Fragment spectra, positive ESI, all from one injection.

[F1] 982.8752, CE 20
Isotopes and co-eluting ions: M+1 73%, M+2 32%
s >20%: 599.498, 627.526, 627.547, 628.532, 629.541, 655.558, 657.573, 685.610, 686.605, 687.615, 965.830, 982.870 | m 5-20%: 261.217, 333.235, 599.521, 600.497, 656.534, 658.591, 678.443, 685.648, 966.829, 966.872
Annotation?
No confident formula. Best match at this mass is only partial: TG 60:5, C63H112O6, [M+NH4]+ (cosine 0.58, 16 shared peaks). tR 9.7 min.

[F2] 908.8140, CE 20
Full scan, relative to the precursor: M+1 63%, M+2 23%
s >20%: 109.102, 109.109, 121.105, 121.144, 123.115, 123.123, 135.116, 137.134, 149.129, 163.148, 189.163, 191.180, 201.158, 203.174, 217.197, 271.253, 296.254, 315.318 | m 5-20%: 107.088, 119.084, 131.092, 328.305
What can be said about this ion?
Best ion formula, uncertain: C63H106NO2+. This scan alone may not settle the call. Some main peaks are unassigned, so the spectrum may be mixed. tR 9.7 min.

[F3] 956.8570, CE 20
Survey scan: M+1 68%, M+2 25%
s >20%: 599.501, 600.499 [C38H66NO4+], 627.530, 629.544 [C40H71NO4+•], 630.552 [C40H72NO4+], 659.598 [C43H79O4+], 660.601, 661.611 [C43H81O4+], 662.612, 956.861 [C61H114NO6+ (precursor)] | m 5-20%: 261.221 [C18H29O+], 263.241, 601.523 [C39H69O4+], 602.526, 628.529 [C40H70NO4+], 631.533 [C40H71O5+], 631.573, 632.563 [C40H74NO4+], 655.579, 939.813, 939.856, 940.817
Best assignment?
Composition C61H114NO6+; not identified further. Class: Glycerolipids. This scan alone may not settle the call. tR 9.7 min.

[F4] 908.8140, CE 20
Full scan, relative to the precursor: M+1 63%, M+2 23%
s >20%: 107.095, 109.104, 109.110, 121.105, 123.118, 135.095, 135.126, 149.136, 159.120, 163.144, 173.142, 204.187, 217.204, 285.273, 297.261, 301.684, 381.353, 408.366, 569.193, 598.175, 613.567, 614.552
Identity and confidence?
Best ion formula, uncertain: C63H106NO2+. This scan alone may not settle the call. Some main peaks are unassigned, so the spectrum may be mixed. tR 9.7 min.

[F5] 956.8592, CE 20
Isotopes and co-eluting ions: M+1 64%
s >20%: 599.504 [C39H67O4+], 600.498 [C38H66NO4+], 627.519, 629.548, 659.596 [C43H79O4+], 660.598, 661.614 [C43H81O4+], 956.862 [C61H114NO6+ (precursor)] | m 5-20%: 109.105, 163.156, 261.224 [C18H29O+], 317.233 [C17H33O5+], 318.255, 601.526, 627.551, 628.528 [C40H70NO4+], 628.554, 630.549, 631.564 [C41H75O4+], 662.618, 939.825, 940.826
Annotation?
Best ion formula, uncertain: C61H114NO6+. This scan alone may not settle the call. tR 9.7 min.

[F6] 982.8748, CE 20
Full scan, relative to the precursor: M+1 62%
s >20%: 261.212, 599.500, 600.501, 627.534 [C41H71O4+], 628.541 [C41H72O4+•], 655.554 [C42H73NO4+•], 655.581, 656.561 [C42H74NO4+], 685.617 [C45H81O4+], 686.618, 687.622 [C44H81NO4+•], 965.839, 982.876 [C63H116NO6+ (precursor)] | m 5-20%: 121.104, 205.201, 599.524 [C36H71O6+], 657.576 [C42H75NO4+•], 658.564, 685.682, 688.619, 966.861 [C63H114O6+•], 967.851
What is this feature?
Composition C63H116NO6+; not identified further. Class: Glycerolipids. This scan alone may not settle the call. tR 9.7 min.

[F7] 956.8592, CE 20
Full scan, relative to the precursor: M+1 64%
s >20%: 599.496 [C38H65NO4+•], 627.535 [C41H71O4+], 629.542 [C40H71NO4+•], 659.596 [C43H79O4+], 660.594 [C42H78NO4+], 661.608, 662.623, 939.844 [C61H111O6+], 956.862 [C61H114NO6+ (precursor)] | m 5-20%: 243.212 [C18H27+], 261.225, 600.506, 601.500, 620.245, 628.525, 628.559, 630.553, 631.572 [C41H75O4+], 660.625, 662.588, 940.824, 941.857
What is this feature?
Best ion formula, uncertain: C61H114NO6+. tR 9.7 min.

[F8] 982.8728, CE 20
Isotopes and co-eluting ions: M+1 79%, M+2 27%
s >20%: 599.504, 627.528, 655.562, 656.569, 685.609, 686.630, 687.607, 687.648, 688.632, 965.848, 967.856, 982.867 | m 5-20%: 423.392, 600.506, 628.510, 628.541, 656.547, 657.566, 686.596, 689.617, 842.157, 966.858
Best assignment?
Neutral losses: NH3 to 965.848. No confident formula. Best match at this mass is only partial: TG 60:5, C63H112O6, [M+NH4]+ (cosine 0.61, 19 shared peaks). tR 9.8 min.

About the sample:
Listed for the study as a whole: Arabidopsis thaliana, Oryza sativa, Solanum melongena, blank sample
Instrument: Waters XEVO-G2QTOF
Study: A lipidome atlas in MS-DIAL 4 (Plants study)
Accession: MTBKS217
